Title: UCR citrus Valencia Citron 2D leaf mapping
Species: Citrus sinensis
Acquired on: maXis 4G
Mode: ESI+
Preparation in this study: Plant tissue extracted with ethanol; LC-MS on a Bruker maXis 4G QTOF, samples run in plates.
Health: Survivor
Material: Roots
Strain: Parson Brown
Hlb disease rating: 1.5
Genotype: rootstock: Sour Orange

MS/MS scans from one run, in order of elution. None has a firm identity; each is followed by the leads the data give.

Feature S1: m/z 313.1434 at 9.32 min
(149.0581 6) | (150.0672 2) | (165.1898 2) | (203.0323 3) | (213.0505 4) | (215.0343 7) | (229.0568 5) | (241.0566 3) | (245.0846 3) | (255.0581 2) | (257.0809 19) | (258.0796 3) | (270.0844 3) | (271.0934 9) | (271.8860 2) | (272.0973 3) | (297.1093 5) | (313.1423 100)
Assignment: The ion is C19H21O4+. May be an in-source fragment.

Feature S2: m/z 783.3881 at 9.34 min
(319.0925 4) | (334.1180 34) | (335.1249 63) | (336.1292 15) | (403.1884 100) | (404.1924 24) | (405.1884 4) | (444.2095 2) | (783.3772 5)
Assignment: Ion formula probably C48H56NaO8+. Class: Coumarins and derivatives.

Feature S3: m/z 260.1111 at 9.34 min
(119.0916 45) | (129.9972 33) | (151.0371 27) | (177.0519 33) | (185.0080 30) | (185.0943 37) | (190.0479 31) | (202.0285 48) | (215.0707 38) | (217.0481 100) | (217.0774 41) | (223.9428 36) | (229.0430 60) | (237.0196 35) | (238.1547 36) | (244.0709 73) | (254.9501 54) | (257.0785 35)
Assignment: Losses from the precursor: C2H8NO4P to 119.0916.

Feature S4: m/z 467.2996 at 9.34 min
(109.0975 2) | (191.1848 3) | (226.0395 2) | (227.0882 19) C9H16NaO5+ | (229.0900 2) | (241.1908 2) | (241.2176 21) C15H29O2+ | (314.2251 2) | (331.2179 6) | (331.9044 2) | (339.2976 2) | (350.7586 3) | (351.0380 2) | (359.8347 2) | (377.8358 2) | (415.1059 4) | (458.8475 3) | (467.2973 100) precursor
Assignment: Ion formula probably C24H44NaO7+. Another ion of the same compound would help confirm this.

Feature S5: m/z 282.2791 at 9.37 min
(83.0865 3) C6H11+ | (95.0863 5) C7H11+ | (97.1004 3) C7H13+ | (100.0761 3) C5H10NO+ | (107.0852 4) C8H11+ | (114.0927 3) C6H12NO+ | (121.1006 3) C9H13+ | (125.1315 3) C9H17+ | (128.1067 4) C7H14NO+ | (135.1151 3) | (149.1337 4) C11H17+ | (156.1380 5) C9H18NO+ | (181.2013 3) | (226.2144 3) C14H28NO+ | (247.2426 13) C18H31+ | (248.2443 3) | (265.2526 11) C18H33O+ | (282.2797 100) precursor
Assignment: A weak lead: FA 18:1 amide, C18H35NO, [M+H]+.

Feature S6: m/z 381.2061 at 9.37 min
(147.1203 2) | (173.0592 2) | (200.0532 2) | (203.0346 4) | (215.0350 4) | (228.0867 2) | (229.0542 3) | (241.0558 2) | (245.0799 4) C14H13O4+ | (246.0862 3) | (257.0799 12) C15H13O4+ | (258.0851 6) | (271.0966 9) C16H15O4+ | (313.1435 100) C19H21O4+ | (314.1500 15) | (329.8835 4) | (381.2027 8) precursor
Assignment: Likely formula C24H28O4 ([M+H]+, ion C24H29O4+). Class: Coumarins and derivatives.
Candidates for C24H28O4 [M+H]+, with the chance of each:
Ponfolin, C=CC(C)(C)Oc1c2c(c(C(C)(C)C=C)c3oc(=O)ccc13)OC(C)(C)C=C2, p=0.48
Clausarin, C=CC(C)(C)c1cc2c(O)c3c(c(C(C)(C)C=C)c2oc1=O)OC(C)(C)C=C3, p=0.06
not listed, p=0.46

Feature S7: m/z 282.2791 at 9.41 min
(83.0844 5) C6H11+ | (95.0859 1) C7H11+ | (97.1010 4) C7H13+ | (100.0758 1) C5H10NO+ | (109.1011 2) C8H13+ | (111.1170 3) C8H15+ | (114.0905 4) C6H12NO+ | (121.1023 2) C9H13+ | (128.1066 2) C7H14NO+ | (135.1158 2) C10H15+ | (142.1224 2) C8H16NO+ | (149.1305 2) | (198.1831 2) | (247.2418 7) C18H31+ | (248.2465 2) | (265.2528 13) C18H33O+ | (266.2552 2) | (282.2790 100) precursor
Assignment: A weak lead: FA 18:1 amide, C18H35NO, [M+H]+.

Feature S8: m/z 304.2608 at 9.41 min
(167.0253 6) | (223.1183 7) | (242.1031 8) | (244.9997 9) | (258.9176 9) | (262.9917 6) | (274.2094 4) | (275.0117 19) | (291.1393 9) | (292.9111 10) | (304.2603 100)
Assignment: The ion is C18H35NNaO+. Another ion of the same compound would help confirm this.

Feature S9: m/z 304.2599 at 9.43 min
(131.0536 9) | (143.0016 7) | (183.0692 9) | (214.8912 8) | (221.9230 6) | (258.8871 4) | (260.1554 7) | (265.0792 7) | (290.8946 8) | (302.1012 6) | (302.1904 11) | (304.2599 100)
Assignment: The ion is C18H35NNaO+. Another ion of the same compound would help confirm this.

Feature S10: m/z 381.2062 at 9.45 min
(161.0643 6) | (183.0850 10) | (215.0342 11) C12H7O4+ | (216.0366 8) | (257.0803 72) C15H13O4+ | (258.0832 14) | (269.0752 6) | (271.0944 8) C16H15O4+ | (281.9313 7) | (313.1418 100) C19H21O4+ | (314.1442 15) | (318.8825 6) | (333.0087 9) | (340.0531 6) | (360.3588 6) | (362.8635 10) | (367.8195 8) | (381.2114 6)
Assignment: Ion formula probably C24H29O4+.

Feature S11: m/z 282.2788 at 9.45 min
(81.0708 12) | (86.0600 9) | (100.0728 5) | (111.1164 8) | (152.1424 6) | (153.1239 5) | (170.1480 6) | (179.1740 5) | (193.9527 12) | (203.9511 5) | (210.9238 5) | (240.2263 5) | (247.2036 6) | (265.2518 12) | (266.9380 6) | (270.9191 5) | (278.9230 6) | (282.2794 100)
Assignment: Ion formula probably C18H36NO+.

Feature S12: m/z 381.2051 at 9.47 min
(172.9041 5) | (183.0806 6) C13H11O+ | (187.0456 11) | (201.0910 5) C13H13O2+ | (211.0728 5) | (215.0344 18) C12H7O4+ | (229.0534 8) | (253.7403 5) | (257.0807 95) C15H13O4+ | (258.0771 12) | (258.8979 6) | (261.9315 6) | (263.1969 5) | (313.1417 100) C19H21O4+ | (314.1493 18) | (368.8714 6) | (379.2568 7) | (381.2005 14)
Assignment: Likely formula C24H28O4 ([M+H]+, ion C24H29O4+). Class: Coumarins and derivatives. This scan alone may not settle the call.
Candidates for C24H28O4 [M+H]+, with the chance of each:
Ponfolin, C=CC(C)(C)Oc1c2c(c(C(C)(C)C=C)c3oc(=O)ccc13)OC(C)(C)C=C2, p=0.39
Clausarin, C=CC(C)(C)c1cc2c(O)c3c(c(C(C)(C)C=C)c2oc1=O)OC(C)(C)C=C3, p=0.05
not listed, p=0.56

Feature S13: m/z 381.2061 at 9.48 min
(211.0704 6) | (215.0667 14) | (241.0594 8) | (257.0800 26) C15H13O4+ | (258.0819 8) | (271.0975 6) C16H15O4+ | (302.8734 7) | (308.9113 6) | (313.1428 100) C19H21O4+ | (314.1420 8) | (327.8909 9) | (331.8769 6) | (333.7178 6) | (353.3643 8) | (356.8716 7) | (370.3716 9) | (378.7665 6) | (381.2047 12) precursor
Assignment: Likely formula C24H28O4 ([M+H]+, ion C24H29O4+). Class: Coumarins and derivatives. This scan alone may not settle the call.
Candidates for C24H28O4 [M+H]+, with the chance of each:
Ponfolin, C=CC(C)(C)Oc1c2c(c(C(C)(C)C=C)c3oc(=O)ccc13)OC(C)(C)C=C2, p=0.39
Clausarin, C=CC(C)(C)c1cc2c(O)c3c(c(C(C)(C)C=C)c2oc1=O)OC(C)(C)C=C3, p=0.05
not listed, p=0.56

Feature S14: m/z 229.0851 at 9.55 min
(91.0999 2) | (131.0486 4) C9H7O+ | (143.0802 2) | (147.0452 3) C9H7O2+ | (159.0446 4) C10H7O2+ | (160.0851 2) | (165.0493 3) | (173.0983 2) | (175.0388 24) C10H7O3+ | (186.9576 2) | (187.0402 8) C11H7O3+ | (187.0753 4) C12H11O2+ | (200.0515 2) | (200.9463 2) | (213.0533 5) C13H9O3+ | (214.0592 4) | (225.1503 2) | (229.0850 100) precursor
Assignment: The ion is C14H13O3+. This scan alone may not settle the call.
Candidates, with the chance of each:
Marmesin, CC(C)(O)C1Cc2cc3ccc(=O)oc3cc2O1 as [M+H-H2O]+, p=0.08
angenomalin, C=C(C)C1Cc2c(ccc3ccc(=O)oc23)O1 as [M+H]+, p=0.04
2-prop-1-en-2-yl-2,3-dihydrofuro[2,3-g]chromen-6-one, C=C(C)C1Cc2cc3oc(=O)ccc3cc2O1 as [M+H]+, p=0.04
not listed, p=0.84

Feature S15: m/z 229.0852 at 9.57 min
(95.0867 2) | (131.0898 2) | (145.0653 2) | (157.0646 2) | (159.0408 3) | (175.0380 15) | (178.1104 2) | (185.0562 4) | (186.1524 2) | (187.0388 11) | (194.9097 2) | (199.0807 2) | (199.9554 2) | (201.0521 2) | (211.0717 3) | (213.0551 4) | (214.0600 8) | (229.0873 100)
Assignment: The ion is C14H13O3+.

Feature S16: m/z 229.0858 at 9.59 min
(131.0495 2) C9H7O+ | (155.0868 4) C12H11+ | (159.0437 3) C10H7O2+ | (159.0841 2) | (175.0395 16) C10H7O3+ | (176.0453 2) | (178.1079 1) | (181.9508 3) | (185.0506 3) | (187.0390 2) C11H7O3+ | (195.0856 2) | (200.0462 3) | (211.0724 2) | (213.0550 3) C13H9O3+ | (214.0570 7) | (214.1469 2) | (215.0649 2) | (229.0856 100) precursor
Assignment: Likely formula C14H12O3 ([M+H]+, ion C14H13O3+). Class: Coumarins and derivatives.
Candidates, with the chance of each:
Marmesin, CC(C)(O)C1Cc2cc3ccc(=O)oc3cc2O1 as [M+H-H2O]+, p=0.09
2-prop-1-en-2-yl-2,3-dihydrofuro[2,3-g]chromen-6-one, C=C(C)C1Cc2cc3oc(=O)ccc3cc2O1 as [M+H]+, p=0.09
Seselin, CC1(C)C=Cc2c(ccc3ccc(=O)oc23)O1 as [M+H]+, p=0.07
angenomalin, C=C(C)C1Cc2c(ccc3ccc(=O)oc23)O1 as [M+H]+, p=0.03
not listed, p=0.72

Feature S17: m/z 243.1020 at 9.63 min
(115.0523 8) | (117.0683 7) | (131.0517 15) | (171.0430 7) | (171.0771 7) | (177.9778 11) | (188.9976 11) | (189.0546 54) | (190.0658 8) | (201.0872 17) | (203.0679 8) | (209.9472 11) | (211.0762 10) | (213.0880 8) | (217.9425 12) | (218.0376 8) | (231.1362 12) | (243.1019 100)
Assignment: Ion formula probably C15H15O3+.

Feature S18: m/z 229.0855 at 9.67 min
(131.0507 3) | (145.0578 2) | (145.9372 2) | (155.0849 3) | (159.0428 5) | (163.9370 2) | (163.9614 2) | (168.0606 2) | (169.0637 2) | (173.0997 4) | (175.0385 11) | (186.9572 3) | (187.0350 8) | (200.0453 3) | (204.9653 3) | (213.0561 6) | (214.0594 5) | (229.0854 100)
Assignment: The ion is C14H13O3+.

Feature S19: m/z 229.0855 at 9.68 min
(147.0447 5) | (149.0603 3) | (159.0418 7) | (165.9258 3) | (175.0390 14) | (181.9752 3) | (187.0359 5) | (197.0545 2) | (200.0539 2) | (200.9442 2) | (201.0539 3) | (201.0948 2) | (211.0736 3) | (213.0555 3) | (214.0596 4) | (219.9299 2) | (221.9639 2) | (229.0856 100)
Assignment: The ion is C14H13O3+.

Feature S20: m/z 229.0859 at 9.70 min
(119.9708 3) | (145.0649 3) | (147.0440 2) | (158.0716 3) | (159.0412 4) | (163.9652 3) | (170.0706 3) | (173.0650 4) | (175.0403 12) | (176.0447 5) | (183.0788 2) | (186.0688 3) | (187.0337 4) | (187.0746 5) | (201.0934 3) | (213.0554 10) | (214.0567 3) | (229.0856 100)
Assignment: The ion is C14H13O3+.

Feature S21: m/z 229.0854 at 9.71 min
(127.0509 2) | (131.0478 4) C9H7O+ | (159.0452 3) C10H7O2+ | (163.9647 1) | (170.0462 1) | (175.0400 15) C10H7O3+ | (181.9527 4) | (182.9359 2) | (183.0865 2) | (185.0469 2) | (186.9584 2) | (187.0378 8) C11H7O3+ | (187.0712 3) | (201.0547 5) C12H9O3+ | (213.0544 6) C13H9O3+ | (213.2263 2) | (214.0611 3) | (229.0858 100) precursor
Assignment: Likely formula C14H12O3 ([M+H]+, ion C14H13O3+).
Candidates, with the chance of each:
Marmesin, CC(C)(O)C1Cc2cc3ccc(=O)oc3cc2O1 as [M+H-H2O]+, p=0.07
CC1(C)Oc2ccc3ccc(=O)oc3c2CC1O as [M+H-H2O]+, p=0.05
2-prop-1-en-2-yl-2,3-dihydrofuro[2,3-g]chromen-6-one, C=C(C)C1Cc2cc3oc(=O)ccc3cc2O1 as [M+H]+, p=0.04
angenomalin, C=C(C)C1Cc2c(ccc3ccc(=O)oc23)O1 as [M+H]+, p=0.04
not listed, p=0.80

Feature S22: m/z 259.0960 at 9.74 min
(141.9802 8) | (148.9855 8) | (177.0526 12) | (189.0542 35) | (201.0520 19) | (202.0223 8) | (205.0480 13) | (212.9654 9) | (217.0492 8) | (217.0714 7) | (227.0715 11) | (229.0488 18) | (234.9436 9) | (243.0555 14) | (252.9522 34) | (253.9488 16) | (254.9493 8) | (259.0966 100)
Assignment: Likely formula C15H14O4 ([M+H]+, ion C15H15O4+).

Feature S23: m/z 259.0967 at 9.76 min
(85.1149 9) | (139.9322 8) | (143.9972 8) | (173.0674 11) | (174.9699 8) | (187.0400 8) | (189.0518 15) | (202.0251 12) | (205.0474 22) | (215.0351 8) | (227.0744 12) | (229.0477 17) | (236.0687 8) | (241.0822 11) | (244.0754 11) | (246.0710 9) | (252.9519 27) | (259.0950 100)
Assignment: Ion formula probably C15H15O4+.

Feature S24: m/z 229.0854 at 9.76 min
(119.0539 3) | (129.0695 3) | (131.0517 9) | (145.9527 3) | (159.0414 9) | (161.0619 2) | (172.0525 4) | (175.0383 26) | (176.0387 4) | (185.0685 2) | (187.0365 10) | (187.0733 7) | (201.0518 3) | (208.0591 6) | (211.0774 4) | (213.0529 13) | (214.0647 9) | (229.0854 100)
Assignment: The ion is C14H13O3+. This scan alone may not settle the call.

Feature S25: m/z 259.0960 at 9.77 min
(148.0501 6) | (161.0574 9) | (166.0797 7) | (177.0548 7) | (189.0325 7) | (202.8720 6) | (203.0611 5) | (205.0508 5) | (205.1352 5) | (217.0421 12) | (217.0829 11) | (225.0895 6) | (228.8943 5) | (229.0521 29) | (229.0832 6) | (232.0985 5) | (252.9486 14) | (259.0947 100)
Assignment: The ion is C15H15O4+. This scan alone may not settle the call.
